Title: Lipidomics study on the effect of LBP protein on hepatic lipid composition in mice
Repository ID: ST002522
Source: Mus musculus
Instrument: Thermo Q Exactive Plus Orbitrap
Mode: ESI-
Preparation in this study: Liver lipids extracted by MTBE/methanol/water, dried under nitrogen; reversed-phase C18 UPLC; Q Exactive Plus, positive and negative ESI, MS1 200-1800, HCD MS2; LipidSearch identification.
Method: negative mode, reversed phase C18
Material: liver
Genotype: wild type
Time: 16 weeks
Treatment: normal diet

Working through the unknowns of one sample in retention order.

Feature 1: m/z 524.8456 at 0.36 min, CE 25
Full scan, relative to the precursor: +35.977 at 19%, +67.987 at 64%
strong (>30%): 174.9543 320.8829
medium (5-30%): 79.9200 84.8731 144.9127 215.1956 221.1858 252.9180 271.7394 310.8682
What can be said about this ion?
Likely inorganic or metal-containing ion. Confidence 0.80.

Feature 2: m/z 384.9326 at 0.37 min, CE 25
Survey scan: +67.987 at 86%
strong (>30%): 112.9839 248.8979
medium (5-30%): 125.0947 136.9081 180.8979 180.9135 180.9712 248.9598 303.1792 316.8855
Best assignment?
Likely inorganic or metal-containing ion. Confidence 0.80.

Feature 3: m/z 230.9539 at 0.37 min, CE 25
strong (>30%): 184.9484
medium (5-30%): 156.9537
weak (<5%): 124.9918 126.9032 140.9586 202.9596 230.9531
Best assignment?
Likely inorganic or metal-containing ion. Confidence 0.80.

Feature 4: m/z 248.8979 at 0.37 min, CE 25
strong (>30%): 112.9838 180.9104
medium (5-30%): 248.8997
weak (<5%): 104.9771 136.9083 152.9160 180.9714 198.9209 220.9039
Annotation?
Likely inorganic or metal-containing ion. Confidence 0.80. The spectrum may be mixed.

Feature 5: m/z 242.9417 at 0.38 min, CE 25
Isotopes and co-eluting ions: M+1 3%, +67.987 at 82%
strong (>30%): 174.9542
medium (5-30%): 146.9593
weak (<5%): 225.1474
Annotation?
Likely inorganic or metal-containing ion. This scan alone may not settle the call. Confidence 0.78.

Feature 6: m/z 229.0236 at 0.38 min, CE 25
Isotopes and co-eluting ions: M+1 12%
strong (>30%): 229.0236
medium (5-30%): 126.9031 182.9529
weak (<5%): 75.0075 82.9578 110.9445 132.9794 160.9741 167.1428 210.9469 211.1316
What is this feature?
Likely inorganic or metal-containing ion. Confidence 0.80.

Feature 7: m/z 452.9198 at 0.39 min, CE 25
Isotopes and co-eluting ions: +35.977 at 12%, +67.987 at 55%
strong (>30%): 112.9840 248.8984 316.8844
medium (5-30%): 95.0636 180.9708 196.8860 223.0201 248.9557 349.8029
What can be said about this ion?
Likely inorganic or metal-containing ion. Confidence 0.80.

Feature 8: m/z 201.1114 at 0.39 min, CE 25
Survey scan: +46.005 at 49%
strong (>30%): 139.1110 [C9H15O- (CH2O3 lost)] 201.1114 [C10H17O4- (precursor)]
medium (5-30%): 112.9382 139.0744 [C8H11O2- (C2H6O2 lost)] 157.0856 [C8H13O3- (C2H4O lost)] 183.1003 [C10H15O3- (H2O lost)]
weak (<5%): 97.0280 [C5H5O2- (C5H12O2 lost)] 99.0072 [C4H3O3- (C6H14O lost)] 183.0641
Annotation?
Best ion formula, uncertain: C10H17O4-. Confidence 0.69.

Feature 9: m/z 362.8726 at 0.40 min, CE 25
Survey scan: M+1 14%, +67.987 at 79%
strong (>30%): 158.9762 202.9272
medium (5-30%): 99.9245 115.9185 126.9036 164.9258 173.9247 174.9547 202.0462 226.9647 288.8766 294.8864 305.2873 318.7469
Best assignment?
Likely inorganic or metal-containing ion. Confidence 0.80.

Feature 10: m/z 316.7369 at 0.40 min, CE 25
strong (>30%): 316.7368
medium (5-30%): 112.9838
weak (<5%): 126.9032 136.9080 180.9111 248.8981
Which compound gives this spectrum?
Likely inorganic or metal-containing ion. Confidence 0.80.

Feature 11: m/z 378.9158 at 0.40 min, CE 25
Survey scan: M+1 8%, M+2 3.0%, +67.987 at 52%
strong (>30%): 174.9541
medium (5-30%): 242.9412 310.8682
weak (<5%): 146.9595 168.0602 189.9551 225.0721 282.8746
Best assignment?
Likely inorganic or metal-containing ion. Confidence 0.80.

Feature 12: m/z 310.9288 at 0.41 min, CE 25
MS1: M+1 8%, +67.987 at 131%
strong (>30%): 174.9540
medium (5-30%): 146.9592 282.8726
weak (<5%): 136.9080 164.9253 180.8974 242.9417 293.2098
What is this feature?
Likely inorganic or metal-containing ion. Confidence 0.80.

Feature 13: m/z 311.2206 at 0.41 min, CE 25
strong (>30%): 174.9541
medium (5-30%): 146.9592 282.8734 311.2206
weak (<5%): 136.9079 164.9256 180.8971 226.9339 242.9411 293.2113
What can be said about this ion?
Best ion formula, uncertain: C18H31O4-. This scan alone may not settle the call. Much of the strong signal is not assigned to this ion. The spectrum may be mixed.

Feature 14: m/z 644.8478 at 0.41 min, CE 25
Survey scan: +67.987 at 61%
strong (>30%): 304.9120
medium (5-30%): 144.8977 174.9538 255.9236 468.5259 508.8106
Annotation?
Likely inorganic or metal-containing ion. Confidence 0.80.

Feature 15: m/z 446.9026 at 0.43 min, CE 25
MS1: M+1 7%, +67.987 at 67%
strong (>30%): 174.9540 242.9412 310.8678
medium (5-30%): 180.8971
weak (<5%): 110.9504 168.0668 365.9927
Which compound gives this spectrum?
Likely inorganic or metal-containing ion. Confidence 0.80.

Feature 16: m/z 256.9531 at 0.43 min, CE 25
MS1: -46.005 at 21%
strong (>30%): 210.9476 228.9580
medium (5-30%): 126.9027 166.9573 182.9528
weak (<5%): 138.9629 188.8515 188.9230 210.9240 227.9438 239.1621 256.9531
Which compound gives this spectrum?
Likely inorganic or metal-containing ion. Confidence 0.80.

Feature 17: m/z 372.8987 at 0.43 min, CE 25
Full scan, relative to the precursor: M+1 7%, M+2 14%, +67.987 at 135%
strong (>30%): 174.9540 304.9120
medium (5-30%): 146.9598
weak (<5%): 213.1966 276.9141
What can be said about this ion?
Likely inorganic or metal-containing ion. Confidence 0.80.

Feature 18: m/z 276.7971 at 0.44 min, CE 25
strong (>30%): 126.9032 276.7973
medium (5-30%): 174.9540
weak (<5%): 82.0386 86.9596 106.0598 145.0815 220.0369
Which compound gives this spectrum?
Likely inorganic or metal-containing ion. Confidence 0.65.

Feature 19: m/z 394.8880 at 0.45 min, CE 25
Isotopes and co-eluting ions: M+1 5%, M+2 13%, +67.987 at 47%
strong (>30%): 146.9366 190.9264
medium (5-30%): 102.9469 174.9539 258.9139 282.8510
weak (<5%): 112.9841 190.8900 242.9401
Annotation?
Likely inorganic or metal-containing ion. Confidence 0.80.
